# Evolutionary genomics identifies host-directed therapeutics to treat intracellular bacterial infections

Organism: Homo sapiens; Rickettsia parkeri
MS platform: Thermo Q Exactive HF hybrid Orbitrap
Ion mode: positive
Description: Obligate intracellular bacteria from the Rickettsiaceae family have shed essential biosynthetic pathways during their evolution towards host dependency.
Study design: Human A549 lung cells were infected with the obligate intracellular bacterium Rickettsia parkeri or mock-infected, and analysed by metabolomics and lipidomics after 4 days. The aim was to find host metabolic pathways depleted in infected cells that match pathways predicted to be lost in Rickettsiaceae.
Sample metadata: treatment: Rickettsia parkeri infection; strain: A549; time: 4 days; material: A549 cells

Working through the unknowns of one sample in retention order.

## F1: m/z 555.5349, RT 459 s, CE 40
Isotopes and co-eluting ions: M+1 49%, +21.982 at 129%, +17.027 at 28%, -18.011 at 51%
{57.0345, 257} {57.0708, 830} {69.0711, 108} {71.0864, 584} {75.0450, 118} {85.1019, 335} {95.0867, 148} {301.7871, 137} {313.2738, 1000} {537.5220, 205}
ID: Ion formula C35H71O4+; adduct and structure open. Likely class: Glycerolipids.
Annotated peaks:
  m/z 57.0345 C3H5O+
  m/z 57.0708 C4H9+
  m/z 69.0711 C5H9+
  m/z 71.0864 C5H11+
  m/z 75.0450 C3H7O2+
  m/z 85.1019 C6H13+
  m/z 95.0867 C7H11+

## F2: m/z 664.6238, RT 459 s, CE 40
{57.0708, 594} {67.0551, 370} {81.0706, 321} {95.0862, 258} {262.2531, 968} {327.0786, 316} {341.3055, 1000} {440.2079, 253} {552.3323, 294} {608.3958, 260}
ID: Ion formula C42H82NO4+; adduct and structure open. The spectrum may be mixed.

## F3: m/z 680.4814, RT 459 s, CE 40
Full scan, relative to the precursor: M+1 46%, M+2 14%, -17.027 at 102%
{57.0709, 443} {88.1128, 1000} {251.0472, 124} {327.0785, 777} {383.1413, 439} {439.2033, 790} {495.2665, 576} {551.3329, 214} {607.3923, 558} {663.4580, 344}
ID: Best ion formula, uncertain: C42H67NO4P+.

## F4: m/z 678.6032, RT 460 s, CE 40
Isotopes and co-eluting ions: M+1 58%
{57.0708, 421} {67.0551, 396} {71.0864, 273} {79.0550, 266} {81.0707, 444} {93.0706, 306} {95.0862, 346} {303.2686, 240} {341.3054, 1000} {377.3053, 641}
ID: Ion formula C42H80NO5+; adduct and structure open.
Annotated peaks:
  m/z 57.0708 C4H9+
  m/z 67.0551 C5H7+
  m/z 71.0864 C5H11+
  m/z 79.0550 C6H7+
  m/z 81.0707 C6H9+
  m/z 93.0706 C7H9+
  m/z 95.0862 C7H11+

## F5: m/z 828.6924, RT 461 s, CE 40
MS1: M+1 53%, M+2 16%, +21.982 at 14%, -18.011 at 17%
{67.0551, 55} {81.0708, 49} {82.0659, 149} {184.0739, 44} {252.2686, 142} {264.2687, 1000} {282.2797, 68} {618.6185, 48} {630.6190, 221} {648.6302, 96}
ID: Ion formula C48H94NO9+; adduct and structure open.

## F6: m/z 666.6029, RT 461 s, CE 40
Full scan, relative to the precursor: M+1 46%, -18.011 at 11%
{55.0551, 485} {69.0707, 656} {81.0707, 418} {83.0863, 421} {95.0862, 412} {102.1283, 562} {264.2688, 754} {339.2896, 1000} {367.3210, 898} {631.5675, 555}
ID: Ion formula C41H80NO5+; adduct and structure open.
Annotated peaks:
  m/z 55.0551 C4H7+
  m/z 69.0707 C5H9+
  m/z 81.0707 C6H9+
  m/z 83.0863 C6H11+
  m/z 95.0862 C7H11+

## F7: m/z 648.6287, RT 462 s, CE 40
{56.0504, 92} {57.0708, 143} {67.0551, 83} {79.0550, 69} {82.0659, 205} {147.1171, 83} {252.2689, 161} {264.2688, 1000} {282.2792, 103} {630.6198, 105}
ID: Ion formula C42H82NO3+; adduct and structure open. The spectrum may be mixed.

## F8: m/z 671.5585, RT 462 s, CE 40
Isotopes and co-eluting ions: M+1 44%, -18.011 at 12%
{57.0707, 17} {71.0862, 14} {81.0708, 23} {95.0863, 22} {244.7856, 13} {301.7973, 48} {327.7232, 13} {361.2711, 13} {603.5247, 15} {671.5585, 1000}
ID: Small ions: 95.0863 C7H11+, 81.0708 C6H9+, 71.0862 C5H11+, 57.0707 C4H9+.

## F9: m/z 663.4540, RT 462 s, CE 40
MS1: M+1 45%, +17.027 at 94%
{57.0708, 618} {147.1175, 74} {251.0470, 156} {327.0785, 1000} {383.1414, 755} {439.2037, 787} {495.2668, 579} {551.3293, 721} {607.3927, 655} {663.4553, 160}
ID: Small ions: 147.1175 C11H15+.

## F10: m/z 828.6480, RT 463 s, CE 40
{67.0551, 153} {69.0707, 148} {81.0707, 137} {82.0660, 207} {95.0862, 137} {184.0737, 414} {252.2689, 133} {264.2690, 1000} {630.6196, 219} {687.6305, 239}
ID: Best ion formula, uncertain: C47H91NO8P+. The spectrum may be mixed.

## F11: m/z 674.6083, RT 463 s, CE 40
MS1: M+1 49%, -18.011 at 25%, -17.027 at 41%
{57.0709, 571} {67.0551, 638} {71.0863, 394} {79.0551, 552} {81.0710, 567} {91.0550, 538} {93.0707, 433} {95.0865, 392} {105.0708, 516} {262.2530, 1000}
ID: Best ion formula, uncertain: C41H81NNaO4+. This ion alone may not settle the call.
Annotated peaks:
  m/z 57.0709 C4H9+
  m/z 67.0551 C5H7+
  m/z 71.0863 C5H11+
  m/z 79.0551 C6H7+
  m/z 81.0710 C6H9+
  m/z 91.0550 C7H7+
  m/z 93.0707 C7H9+
  m/z 95.0865 C7H11+
  m/z 105.0708 C8H9+
  m/z 262.2530 C16H33NNa+

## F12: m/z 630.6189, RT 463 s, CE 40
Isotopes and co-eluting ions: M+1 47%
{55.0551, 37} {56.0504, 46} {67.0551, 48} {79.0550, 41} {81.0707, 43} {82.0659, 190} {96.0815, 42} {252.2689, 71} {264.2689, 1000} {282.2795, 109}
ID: Ion formula C42H80NO2+; adduct and structure open.

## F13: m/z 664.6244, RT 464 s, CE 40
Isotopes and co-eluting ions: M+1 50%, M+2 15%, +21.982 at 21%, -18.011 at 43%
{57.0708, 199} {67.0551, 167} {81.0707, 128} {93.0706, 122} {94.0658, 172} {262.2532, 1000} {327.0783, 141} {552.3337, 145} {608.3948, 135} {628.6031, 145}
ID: Ion formula C42H82NO4+; adduct and structure open.

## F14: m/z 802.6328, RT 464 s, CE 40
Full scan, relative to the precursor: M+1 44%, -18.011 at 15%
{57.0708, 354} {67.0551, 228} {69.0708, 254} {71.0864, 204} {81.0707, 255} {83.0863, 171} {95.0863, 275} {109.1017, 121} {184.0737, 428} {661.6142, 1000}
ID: Ion formula C45H89NO8P+; adduct and structure open. Likely class: Glycerophospholipids.
Annotated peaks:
  m/z 57.0708 C4H9+
  m/z 67.0551 C5H7+
  m/z 69.0708 C5H9+
  m/z 71.0864 C5H11+
  m/z 81.0707 C6H9+
  m/z 83.0863 C6H11+
  m/z 95.0863 C7H11+
  m/z 109.1017 C8H13+
  m/z 184.0737 C5H15NO4P+

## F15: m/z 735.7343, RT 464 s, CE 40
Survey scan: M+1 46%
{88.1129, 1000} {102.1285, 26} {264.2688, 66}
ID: Small ions: 88.1129 C5H14N+. Candidate ion formulas, none certain: C47H95N2O3+, score 0.61. If right, neutral C47H94N2O3, [M+H]+.

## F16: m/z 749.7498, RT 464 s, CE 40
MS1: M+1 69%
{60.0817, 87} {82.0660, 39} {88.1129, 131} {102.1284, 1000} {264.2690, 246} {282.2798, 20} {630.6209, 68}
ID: Small ions: 102.1284 C6H16N+, 88.1129 C5H14N+. Candidate ion formulas, none certain: C48H97N2O3+, score 0.49.

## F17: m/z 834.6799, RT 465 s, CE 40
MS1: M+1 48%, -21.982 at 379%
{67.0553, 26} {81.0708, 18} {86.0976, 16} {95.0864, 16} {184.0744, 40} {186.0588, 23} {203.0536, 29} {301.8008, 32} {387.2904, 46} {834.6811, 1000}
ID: Small ions: 95.0864 C7H11+, 81.0708 C6H9+.

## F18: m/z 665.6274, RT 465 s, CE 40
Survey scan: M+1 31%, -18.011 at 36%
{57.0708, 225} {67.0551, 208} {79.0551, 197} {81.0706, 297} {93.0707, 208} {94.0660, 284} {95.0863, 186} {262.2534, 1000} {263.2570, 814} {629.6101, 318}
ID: Ion formula C42H82NO4+; adduct and structure open. What was isolated is the M+1 isotope of that ion.

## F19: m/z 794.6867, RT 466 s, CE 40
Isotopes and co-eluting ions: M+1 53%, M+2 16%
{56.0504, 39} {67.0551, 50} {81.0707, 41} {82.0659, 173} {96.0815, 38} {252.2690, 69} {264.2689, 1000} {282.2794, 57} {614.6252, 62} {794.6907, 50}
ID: Ion formula C48H92NO7+; adduct and structure open.

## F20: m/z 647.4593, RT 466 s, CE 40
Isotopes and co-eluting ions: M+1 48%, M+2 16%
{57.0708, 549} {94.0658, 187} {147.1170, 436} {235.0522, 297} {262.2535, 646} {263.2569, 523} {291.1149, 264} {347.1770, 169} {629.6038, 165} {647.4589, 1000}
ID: Small ions: 94.0658 C6H8N+.

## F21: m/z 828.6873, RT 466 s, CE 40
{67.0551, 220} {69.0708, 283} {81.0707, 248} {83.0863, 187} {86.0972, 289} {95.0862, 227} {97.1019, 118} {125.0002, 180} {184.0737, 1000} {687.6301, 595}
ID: A weak lead: PC O-40:2, C48H94NO7P, [M+H]+. A better scan would help confirm this. The spectrum may be mixed.
Annotated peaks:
  m/z 67.0551 C5H7+
  m/z 69.0708 C5H9+
  m/z 81.0707 C6H9+
  m/z 83.0863 C6H11+
  m/z 86.0972 C5H12N+
  m/z 95.0862 C7H11+
  m/z 97.1019 C7H13+
  m/z 125.0002 C2H6O4P+
  m/z 184.0737 C5H15NO4P+

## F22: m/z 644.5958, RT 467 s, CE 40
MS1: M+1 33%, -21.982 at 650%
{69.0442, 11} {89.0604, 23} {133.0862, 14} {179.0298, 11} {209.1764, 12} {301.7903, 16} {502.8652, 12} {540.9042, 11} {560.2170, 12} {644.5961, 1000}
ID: Ion formula C40H79NNaO3+; adduct and structure open. This ion alone may not settle the call.

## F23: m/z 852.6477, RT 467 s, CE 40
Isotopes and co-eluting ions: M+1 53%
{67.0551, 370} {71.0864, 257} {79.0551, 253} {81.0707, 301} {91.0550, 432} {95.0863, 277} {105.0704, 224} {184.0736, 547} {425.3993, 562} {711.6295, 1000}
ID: Ion formula C49H91NO8P+; adduct and structure open. Likely class: Glycerophospholipids.
Annotated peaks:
  m/z 67.0551 C5H7+
  m/z 71.0864 C5H11+
  m/z 79.0551 C6H7+
  m/z 81.0707 C6H9+
  m/z 91.0550 C7H7+
  m/z 95.0863 C7H11+
  m/z 105.0704 C8H9+
  m/z 184.0736 C5H15NO4P+

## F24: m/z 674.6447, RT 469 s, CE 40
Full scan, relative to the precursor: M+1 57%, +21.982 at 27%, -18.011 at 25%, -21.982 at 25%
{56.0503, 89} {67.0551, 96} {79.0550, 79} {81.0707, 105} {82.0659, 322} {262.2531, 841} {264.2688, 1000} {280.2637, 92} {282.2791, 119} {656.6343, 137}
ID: Ion formula C44H84NO3+; adduct and structure open.

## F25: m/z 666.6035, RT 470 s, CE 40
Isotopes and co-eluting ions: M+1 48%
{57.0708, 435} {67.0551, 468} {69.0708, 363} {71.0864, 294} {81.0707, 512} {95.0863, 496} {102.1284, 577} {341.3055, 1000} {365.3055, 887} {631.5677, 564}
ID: Ion formula C41H80NO5+; adduct and structure open. Likely class: Glycerolipids.
Annotated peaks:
  m/z 57.0708 C4H9+
  m/z 67.0551 C5H7+
  m/z 69.0708 C5H9+
  m/z 71.0864 C5H11+
  m/z 81.0707 C6H9+
  m/z 95.0863 C7H11+

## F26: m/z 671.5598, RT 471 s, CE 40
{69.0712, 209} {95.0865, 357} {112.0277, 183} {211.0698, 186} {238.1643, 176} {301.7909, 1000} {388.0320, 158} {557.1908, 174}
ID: Ion formula C41H76NaO5+; adduct and structure open. This ion alone may not settle the call. The spectrum may be mixed.

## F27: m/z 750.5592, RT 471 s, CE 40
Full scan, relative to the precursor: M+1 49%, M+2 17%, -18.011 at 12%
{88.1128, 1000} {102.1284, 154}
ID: Small ions: 102.1284 C6H16N+, 88.1128 C5H14N+. Candidate ion formulas, none certain: C47H77NO4P+, score 0.16.

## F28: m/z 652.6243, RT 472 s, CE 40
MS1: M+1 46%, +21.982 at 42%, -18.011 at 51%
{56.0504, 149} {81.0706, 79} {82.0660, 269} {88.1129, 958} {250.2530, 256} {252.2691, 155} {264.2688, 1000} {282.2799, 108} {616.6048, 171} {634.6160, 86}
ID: Ion formula C41H82NO4+; adduct and structure open. Likely class: Sphingolipids.
Annotated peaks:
  m/z 56.0504 C3H6N+
  m/z 81.0706 C6H9+
  m/z 82.0660 C5H8N+
  m/z 88.1129 C5H14N+
  m/z 616.6048 C41H78NO2+ loss of 2 H2O
  m/z 634.6160 C41H80NO3+ loss of H2O

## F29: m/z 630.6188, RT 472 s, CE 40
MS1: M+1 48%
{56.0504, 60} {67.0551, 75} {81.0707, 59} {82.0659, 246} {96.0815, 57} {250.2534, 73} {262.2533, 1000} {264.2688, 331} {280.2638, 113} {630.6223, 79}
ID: Ion formula C42H80NO2+; adduct and structure open.

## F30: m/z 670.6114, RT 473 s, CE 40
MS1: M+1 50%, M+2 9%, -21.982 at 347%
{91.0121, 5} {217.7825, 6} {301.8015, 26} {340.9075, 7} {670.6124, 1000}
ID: Ion formula C42H81NNaO3+; adduct and structure open. This ion alone may not settle the call.

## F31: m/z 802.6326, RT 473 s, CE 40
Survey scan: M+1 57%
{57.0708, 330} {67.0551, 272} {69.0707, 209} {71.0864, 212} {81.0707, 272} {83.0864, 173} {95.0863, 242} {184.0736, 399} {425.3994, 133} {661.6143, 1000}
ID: Ion formula C45H89NO8P+; adduct and structure open. Likely class: Glycerophospholipids.
Annotated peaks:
  m/z 57.0708 C4H9+
  m/z 67.0551 C5H7+
  m/z 69.0707 C5H9+
  m/z 71.0864 C5H11+
  m/z 81.0707 C6H9+
  m/z 83.0864 C6H11+
  m/z 95.0863 C7H11+
  m/z 184.0736 C5H15NO4P+

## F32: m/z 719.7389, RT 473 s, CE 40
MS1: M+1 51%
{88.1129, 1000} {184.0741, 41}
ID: Small ions: 88.1129 C5H14N+. Candidate ion formulas, none certain: C47H95N2O2+, score 0.89. If right, neutral C47H94N2O2, [M+H]+.

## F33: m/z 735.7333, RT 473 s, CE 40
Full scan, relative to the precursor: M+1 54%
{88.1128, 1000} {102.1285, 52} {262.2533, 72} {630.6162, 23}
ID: Candidate ion formulas, none certain: C47H95N2O3+, score 0.56. If right, neutral C47H94N2O3, [M+H]+. Under C47H95N2O3+: peaks explained: 102.1285 C6H16N+, 88.1128 C5H14N+.

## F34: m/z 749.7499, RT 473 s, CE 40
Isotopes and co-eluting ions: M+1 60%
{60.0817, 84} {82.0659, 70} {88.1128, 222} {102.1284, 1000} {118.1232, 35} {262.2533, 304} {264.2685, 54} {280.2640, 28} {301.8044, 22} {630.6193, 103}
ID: Small ions: 102.1284 C6H16N+, 88.1128 C5H14N+, 82.0659 C5H8N+, 60.0817 C3H10N+.
